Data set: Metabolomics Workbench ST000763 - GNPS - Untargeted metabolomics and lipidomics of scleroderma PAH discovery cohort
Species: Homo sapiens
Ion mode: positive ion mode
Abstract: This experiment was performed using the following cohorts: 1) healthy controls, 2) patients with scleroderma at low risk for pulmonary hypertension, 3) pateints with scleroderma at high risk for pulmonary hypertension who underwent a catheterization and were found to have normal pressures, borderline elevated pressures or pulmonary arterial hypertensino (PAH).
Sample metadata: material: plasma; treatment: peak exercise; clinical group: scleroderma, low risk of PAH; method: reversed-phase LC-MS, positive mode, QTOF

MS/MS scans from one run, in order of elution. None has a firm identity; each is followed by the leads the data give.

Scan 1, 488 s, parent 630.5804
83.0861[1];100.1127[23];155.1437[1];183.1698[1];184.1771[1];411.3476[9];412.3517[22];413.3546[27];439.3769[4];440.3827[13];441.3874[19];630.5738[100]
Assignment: Fragments with one fitting formula: 100.1127 C6H14N+, 83.0861 C6H11+.

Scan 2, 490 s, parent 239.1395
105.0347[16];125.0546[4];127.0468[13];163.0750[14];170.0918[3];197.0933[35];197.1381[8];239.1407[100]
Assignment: Losses from the precursor: C3H6 to 197.0933.

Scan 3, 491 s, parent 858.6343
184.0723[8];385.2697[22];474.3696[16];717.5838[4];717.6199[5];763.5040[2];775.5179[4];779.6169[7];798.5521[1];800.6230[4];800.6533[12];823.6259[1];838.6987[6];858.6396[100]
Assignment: Best ion formula, uncertain: C51H89NO7P+.
Peaks:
184.0723: C9H12O4+•
385.2697: C18H42O6P+
474.3696: C26H53NO4P+
717.6199: C49H81O3+
858.6396: C51H89NO7P+ (precursor)

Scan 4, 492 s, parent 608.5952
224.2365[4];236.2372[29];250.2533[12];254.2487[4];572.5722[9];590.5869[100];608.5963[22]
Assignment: Tentatively the lipid Cer 39:1;O2 (C39H77NO3, [M+H]+).
Peaks:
236.2372: C16H30N+
250.2533: C17H32N+
254.2487: C16H32NO+
590.5869: C39H76NO2+ (loss of H2O)
608.5963: C39H78NO3+ (precursor)

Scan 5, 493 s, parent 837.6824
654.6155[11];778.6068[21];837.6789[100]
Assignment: Likely the lipid SM 42:1;O2 (C47H95N2O6P, [M+Na]+).
Peaks:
778.6068: C44H86NNaO6P+ (loss of C3H9N)
837.6789: C47H95N2NaO6P+ (precursor)

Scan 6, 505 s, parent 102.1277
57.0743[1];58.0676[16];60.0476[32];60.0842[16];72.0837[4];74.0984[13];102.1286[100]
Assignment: Best ion formula, uncertain: C6H16N+.

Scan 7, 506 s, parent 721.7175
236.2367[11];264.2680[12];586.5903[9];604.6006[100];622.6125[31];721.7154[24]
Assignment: Candidate ion formulas, none certain: C46H93N2O3+, score 0.45.

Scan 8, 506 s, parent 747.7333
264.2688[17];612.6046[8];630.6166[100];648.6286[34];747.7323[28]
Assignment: Tentatively the lipid Cer 48:3;O2 (C48H91NO3, [M+NH4]+).
Peaks:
264.2688: C18H34N+
630.6166: C42H80NO2+
648.6286: C42H82NO3+ (loss of C6H13N)
747.7323: C48H95N2O3+ (precursor)

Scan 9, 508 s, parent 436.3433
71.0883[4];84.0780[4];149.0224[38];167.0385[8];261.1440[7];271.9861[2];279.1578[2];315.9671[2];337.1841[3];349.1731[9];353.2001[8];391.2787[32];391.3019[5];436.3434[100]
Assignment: The ion is C26H46NO4+. This scan alone may not settle the call.

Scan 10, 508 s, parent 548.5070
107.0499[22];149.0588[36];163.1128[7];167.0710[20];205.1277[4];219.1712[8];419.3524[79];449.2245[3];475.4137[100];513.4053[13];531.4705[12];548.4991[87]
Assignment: Fragments with one fitting formula: 167.0710 C9H11O3+, 107.0499 C7H7O+.

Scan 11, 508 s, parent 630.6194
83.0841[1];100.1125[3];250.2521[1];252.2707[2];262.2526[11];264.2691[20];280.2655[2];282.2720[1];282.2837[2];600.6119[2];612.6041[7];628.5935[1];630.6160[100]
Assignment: Best ion formula, uncertain: C42H80NO2+. The call may need more than this one scan.
Peaks:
100.1125: C6H14N+
250.2521: C17H32N+
262.2526: C18H32N+
264.2691: C18H34N+
630.6160: C42H80NO2+ (precursor)

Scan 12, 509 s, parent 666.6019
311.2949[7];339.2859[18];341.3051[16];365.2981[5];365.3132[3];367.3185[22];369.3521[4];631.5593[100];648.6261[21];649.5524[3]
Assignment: Best ion formula, uncertain: C41H80NO5+. This scan alone may not settle the call.

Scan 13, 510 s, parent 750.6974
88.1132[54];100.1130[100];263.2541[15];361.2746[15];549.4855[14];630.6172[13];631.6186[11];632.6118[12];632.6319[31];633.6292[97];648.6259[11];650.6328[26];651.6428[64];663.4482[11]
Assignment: Best ion formula, uncertain: C47H92NO5+.
Peaks:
361.2746: C23H37O3+
549.4855: C35H65O4+
630.6172: C42H80NO2+
631.6186: C46H79+
632.6118: C45H78N+
632.6319: C42H82NO2+
648.6259: C42H82NO3+
650.6328: C46H82O+•
651.6428: C46H83O+ (loss of CH9NO4)

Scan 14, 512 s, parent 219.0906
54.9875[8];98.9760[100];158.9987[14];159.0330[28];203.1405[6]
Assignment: Reads as metal adduct ion.

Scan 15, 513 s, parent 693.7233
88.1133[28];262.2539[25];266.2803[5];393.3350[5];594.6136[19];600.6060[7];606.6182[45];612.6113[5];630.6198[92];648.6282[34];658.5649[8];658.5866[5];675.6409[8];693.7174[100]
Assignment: Reads as inorganic or metal-containing ion. This scan alone may not settle the call.

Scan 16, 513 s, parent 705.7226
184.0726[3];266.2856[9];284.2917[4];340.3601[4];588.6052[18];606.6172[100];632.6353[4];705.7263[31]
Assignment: Candidate ion formulas, none certain: C46H93N2O2+, score 0.66. The first would be C46H92N2O2 as [M+H]+. Assuming C46H93N2O2+: fragment formulas: 632.6353 C42H82NO2+, 606.6172 C40H80NO2+, 588.6052 C40H78NO+, 266.2856 C18H36N+.

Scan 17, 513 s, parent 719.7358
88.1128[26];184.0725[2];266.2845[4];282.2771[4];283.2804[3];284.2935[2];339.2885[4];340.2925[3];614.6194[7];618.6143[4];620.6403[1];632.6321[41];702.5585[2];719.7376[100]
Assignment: Fragments with one fitting formula: 88.1128 C5H14N+. Candidate ion formulas, none certain: C47H95N2O2+, score 0.16.

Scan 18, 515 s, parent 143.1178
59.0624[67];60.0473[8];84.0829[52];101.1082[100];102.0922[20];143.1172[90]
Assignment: C7H15N2O+; most likely C7H14N2O as [M+H]+. No structure assigned.
Peaks:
101.1082: C5H13N2+ (loss of C2H2O)
102.0922: C5H12NO+ (loss of C2H3N)
143.1172: C7H15N2O+ (precursor)

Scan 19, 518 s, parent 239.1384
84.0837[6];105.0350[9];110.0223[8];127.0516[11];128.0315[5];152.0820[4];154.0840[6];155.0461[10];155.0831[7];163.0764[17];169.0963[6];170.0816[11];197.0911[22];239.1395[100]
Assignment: Best ion formula, uncertain: C12H19N2O3+. The call may need more than this one scan.
Structure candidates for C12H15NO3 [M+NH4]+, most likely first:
Carbofuran, CNC(=O)Oc1cccc2c1OC(C)(C)C2 23%
not listed 77%
Peaks:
155.0461: C6H7N2O3+ (loss of C6H12)
163.0764: C10H11O2+ (loss of C2H8N2O)
169.0963: C8H13N2O2+ (loss of C4H6O)
170.0816: C8H12NO3+ (loss of C4H7N)
197.0911: C9H13N2O3+ (loss of C3H6)
239.1395: C12H19N2O3+ (precursor)

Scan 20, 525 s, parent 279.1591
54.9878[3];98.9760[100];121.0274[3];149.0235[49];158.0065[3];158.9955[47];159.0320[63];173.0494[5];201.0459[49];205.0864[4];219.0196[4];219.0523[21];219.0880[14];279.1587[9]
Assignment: Reads as calcium adduct ion (CaC10H27N2O4+).

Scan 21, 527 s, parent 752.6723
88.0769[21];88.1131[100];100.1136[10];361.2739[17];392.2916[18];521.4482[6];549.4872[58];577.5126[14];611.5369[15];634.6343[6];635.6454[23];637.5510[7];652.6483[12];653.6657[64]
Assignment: Best ion formula, uncertain: C46H90NO6+. This scan alone may not settle the call.
Peaks:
361.2739: C23H37O3+
392.2916: C24H40O4+•
549.4872: C35H65O4+

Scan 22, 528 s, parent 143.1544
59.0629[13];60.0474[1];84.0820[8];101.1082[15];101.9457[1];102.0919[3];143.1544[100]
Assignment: C8H19N2+; most likely C8H18N2 as [M+H]+. No structure assigned.

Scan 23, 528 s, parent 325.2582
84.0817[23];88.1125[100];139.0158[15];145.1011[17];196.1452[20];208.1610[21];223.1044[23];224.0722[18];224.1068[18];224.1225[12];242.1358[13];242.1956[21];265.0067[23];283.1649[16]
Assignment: Fragments with one fitting formula: 88.1125 C5H14N+, 84.0817 C5H10N+. Possible markers: 84.0817 (lysine or pipecolate immonium).

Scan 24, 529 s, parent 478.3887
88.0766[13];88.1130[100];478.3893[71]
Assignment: Best ion formula, uncertain: C29H52NO4+.
Peaks:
88.0766: C4H10NO+
88.1130: C5H14N+
478.3893: C29H52NO4+ (precursor)

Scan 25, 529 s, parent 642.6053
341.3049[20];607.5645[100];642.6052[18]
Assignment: Best ion formula, uncertain: C39H80NO5+.
Peaks:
341.3049: C21H41O3+
607.5645: C39H75O4+ (loss of H2O + NH3)
642.6052: C39H80NO5+ (precursor)

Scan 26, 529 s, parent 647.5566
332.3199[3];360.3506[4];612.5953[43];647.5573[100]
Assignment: Best ion formula, uncertain: C39H76NaO5+.

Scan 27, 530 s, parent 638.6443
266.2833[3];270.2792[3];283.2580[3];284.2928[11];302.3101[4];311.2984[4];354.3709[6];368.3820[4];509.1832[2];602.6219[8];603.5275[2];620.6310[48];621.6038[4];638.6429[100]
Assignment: Best ion formula, uncertain: C41H84NO3+. This ion alone may not settle the call.
Peaks:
266.2833: C18H36N+
270.2792: C17H36NO+
602.6219: C41H80NO+ (loss of 2 H2O)
620.6310: C41H82NO2+ (loss of H2O)
638.6429: C41H84NO3+ (precursor)

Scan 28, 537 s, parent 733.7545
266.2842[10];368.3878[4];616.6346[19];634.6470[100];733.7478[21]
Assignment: Candidate ion formulas, none certain: C48H97N2O2+, score 0.45.

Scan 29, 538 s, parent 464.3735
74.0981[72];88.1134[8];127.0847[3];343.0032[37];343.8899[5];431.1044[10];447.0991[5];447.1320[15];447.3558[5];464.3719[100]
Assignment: Best ion formula, uncertain: C28H50NO4+. This scan alone may not settle the call.
